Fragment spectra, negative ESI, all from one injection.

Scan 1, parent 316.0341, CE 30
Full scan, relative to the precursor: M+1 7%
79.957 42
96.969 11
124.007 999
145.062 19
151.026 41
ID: Tentative formulas, best first: C10H11N3O7P- 0.53; C8H14NO10S- 0.15. Top candidate: [M-H]- of C10H12N3O7P. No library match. Elutes at 2.1 min.

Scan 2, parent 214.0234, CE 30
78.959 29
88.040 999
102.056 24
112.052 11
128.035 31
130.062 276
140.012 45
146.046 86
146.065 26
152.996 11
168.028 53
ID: Tentative formulas, best first: C3H9N3O6P- 0.12. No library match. Elutes at 2.1 min.

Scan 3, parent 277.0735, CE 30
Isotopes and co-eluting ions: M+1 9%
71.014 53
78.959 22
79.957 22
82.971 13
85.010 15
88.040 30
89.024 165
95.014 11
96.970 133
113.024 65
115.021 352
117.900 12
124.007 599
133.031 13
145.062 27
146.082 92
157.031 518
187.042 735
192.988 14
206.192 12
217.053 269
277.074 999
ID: Precursor loses C2H4O2 to 217.053, C6H10O5 to 115.021. Formula: undetermined. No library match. Elutes at 2.1 min.

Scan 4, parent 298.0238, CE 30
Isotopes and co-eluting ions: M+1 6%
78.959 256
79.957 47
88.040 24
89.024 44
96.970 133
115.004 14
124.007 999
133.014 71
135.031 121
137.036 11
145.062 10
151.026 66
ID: Tentative formulas, best first: C8H12NO9S- 0.25. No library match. Elutes at 2.1 min.

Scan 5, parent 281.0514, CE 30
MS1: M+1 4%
57.034 55 C3H5O-
61.988 41
71.014 215 C3H3O2-
73.029 44 C3H5O2-
83.014 49 C4H3O2-
89.024 447 C3H5O3-
96.970 55
99.009 304 C4H3O3-
110.025 137
111.009 281 C5H3O3-
111.020 127
112.988 999 C4HO4-
124.007 133
127.051 41
129.019 70 C5H5O4-
132.030 35
142.998 323 C5H3O5-
145.062 443
173.010 254 C6H5O6-
200.057 121
243.062 289
257.919 36
ID: Tentative composition C9H13O10-. Elutes at 2.1 min.
Chance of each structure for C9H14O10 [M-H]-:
2,3,5-trihydroxy-4-(2-hydroxypropanoyloxy)hexanedioic acid, CC(O)C(=O)OC(C(O)C(=O)O)C(O)C(O)C(=O)O: 0.06
O=C(O)CC(O)(CC(=O)OC(O)C(O)CO)C(=O)O: 0.04
O=C(O)C(C(=O)O)C1(O)OC(CO)C(O)C(O)C1O (in silico): 0.03
other: 0.87

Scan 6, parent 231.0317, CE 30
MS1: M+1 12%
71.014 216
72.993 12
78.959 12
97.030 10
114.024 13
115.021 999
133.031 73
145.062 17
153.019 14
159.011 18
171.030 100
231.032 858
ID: Formula: undetermined. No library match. Elutes at 2.1 min.

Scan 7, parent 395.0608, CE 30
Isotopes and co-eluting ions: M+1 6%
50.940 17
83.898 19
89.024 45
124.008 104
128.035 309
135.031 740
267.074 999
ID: Formula: undetermined. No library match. Elutes at 2.1 min.

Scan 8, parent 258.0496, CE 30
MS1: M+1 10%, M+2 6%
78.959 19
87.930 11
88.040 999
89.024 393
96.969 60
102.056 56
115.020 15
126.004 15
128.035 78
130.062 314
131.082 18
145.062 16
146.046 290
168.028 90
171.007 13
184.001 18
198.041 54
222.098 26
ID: Formula: undetermined. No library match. Elutes at 2.1 min.

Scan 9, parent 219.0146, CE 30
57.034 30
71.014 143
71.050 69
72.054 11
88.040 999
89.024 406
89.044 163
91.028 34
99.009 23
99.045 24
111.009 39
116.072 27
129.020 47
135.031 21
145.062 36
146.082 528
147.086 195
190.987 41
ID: Ion formula C7H7O8-; adduct and structure open. This scan alone may not settle the call. Some main peaks are unassigned, so the spectrum may be mixed. The spectrum may be mixed. Elutes at 2.2 min.

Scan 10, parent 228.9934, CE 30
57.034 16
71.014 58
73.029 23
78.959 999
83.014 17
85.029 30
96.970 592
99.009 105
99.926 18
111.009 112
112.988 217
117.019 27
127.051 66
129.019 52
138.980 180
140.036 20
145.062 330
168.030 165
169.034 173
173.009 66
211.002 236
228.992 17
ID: Ion C6H8ClO7-, likely [M-H]- of C6H9ClO7; structure open. What was isolated is the M+2 isotope of that ion. The spectrum may be mixed. Elutes at 2.2 min.

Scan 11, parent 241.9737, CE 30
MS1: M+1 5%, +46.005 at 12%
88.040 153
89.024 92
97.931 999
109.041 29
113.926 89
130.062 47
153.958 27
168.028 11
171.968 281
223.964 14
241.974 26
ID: Reads as inorganic or metal-containing ion. Elutes at 2.2 min.

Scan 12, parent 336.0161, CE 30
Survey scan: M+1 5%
78.959 112 O3P-
79.957 97
80.965 260 HO3S-
89.024 70 C3H5O3-
96.969 571 H2O4P-
112.986 137
124.007 999 C2H6NO3S-
136.007 275 C3H6NO3S-
166.018 790 C4H8NO4S-
178.018 86 C5H8NO4S-
208.028 239 C6H10NO5S-
220.030 143
238.038 132 C7H12NO6S-
268.075 93
297.899 73
325.389 67
ID: Ion C7H15NO10PS-, likely [M-H]- of C7H16NO10PS; structure open. Class: Organic phosphoric acids and derivatives. Elutes at 2.2 min.
Chance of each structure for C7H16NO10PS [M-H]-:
O=C(COP(=O)(O)O)C(O)C(O)CNCCS(=O)(=O)O (in silico): 0.11
other: 0.89

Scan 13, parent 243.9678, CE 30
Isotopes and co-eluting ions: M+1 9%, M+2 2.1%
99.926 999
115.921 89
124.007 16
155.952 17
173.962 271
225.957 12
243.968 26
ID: Reads as inorganic or metal-containing ion. Elutes at 2.3 min.

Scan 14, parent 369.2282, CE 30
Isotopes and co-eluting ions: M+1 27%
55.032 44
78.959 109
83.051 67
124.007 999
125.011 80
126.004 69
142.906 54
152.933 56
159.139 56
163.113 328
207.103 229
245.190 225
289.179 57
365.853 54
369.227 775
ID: Tentative composition C20H33O6-. The call may need more than this one scan. Elutes at 2.4 min.

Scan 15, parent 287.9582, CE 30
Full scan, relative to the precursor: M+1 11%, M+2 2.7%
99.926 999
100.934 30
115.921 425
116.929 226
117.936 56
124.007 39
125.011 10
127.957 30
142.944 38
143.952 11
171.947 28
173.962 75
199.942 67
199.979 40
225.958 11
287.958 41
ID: Reads as inorganic or metal-containing ion. Elutes at 2.6 min.

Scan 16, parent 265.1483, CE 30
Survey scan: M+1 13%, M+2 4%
54.950 9
76.928 13
96.960 475 HO4S-
152.904 13
232.235 11
265.148 999 C12H25O4S- (precursor)
ID: Tentative composition C12H25O4S-. Elutes at 3.9 min.
Chance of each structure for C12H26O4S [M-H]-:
Dodecyl sulfate, CCCCCCCCCCCCOS(=O)(=O)O: 0.30
other: 0.70

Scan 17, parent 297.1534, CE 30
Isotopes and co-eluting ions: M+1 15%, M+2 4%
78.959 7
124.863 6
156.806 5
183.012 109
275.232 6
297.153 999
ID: Tentative formulas, best first: C16H25O3S- 0.50. Top candidate: [M-H]- of C16H26O3S. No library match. Elutes at 4.0 min.

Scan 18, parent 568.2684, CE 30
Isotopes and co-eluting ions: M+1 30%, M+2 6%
78.959 119 O3P-
92.085 10
96.969 19
150.979 12
152.996 999 C3H6O5P-
171.007 56 C3H8O6P-
307.283 10
481.236 137 C25H38O7P-
506.194 12
568.262 45 C28H43NO9P- (precursor)
ID: Tentatively the lipid LPS 22:6 (C28H44NO9P, [M-H]-). Elutes at 4.4 min.

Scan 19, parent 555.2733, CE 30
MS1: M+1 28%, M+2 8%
152.996 191 C3H6O5P-
283.242 399
327.233 999 C22H31O2-
555.269 463 C28H44O9P- (precursor)
ID: Tentatively the lipid LPG 22:6 (C28H45O9P, [M-H]-). Elutes at 4.6 min.

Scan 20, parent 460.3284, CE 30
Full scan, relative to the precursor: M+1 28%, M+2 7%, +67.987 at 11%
51.990 14
59.013 364 C2H3O2-
60.088 15
138.990 25
191.111 17
228.742 23
271.228 999 C16H31O3-
343.820 21
ID: Tentative composition C24H46NO7-. Elutes at 4.9 min.

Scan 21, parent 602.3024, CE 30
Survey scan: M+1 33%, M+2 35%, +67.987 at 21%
58.966 58
104.089 65
210.212 73
283.243 414 C21H31-
327.232 999 C22H31O2-
552.309 580
ID: Tentatively the lipid LPC 22:6 (C30H50NO7P, [M+Cl]-). Elutes at 5.0 min.

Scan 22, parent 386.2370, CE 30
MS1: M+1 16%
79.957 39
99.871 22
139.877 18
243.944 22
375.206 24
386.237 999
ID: Ion formula C20H36NO4S-; adduct and structure open. This scan alone may not settle the call. Elutes at 5.0 min.

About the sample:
MS platform: Thermo Q Exactive Orbitrap
Run type: pooled QC
Method: negative mode
Sample: material: Heart; sample source: Heart; treatment: High Fat Diet; genotype: WT
Dataset: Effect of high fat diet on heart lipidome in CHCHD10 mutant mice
